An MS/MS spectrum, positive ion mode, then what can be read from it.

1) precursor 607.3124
136.1118 9 C9H14N+
140.0681 9
148.0757 22 C9H10NO+
166.0862 100 C9H12NO2+
180.1022 11 C10H14NO2+
273.1594 8 C16H21N2O2+
291.1699 29 C16H23N2O3+
301.1533 6
345.1440 6 C18H21N2O5+
482.1461 7
-> Ion C33H43N4O7+, likely [M+H]+ of C33H42N4O7; structure open. Class: Tetrapyrroles and derivatives. Estimated probability 0.87. Eluted at 4.5 min.

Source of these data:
Organism or sample type: Rattus norvegicus
Instrument: maXis
Material: feces
Method: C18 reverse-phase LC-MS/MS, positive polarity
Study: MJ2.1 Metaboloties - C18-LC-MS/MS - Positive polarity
Keywords: MJ2.1 metabolites
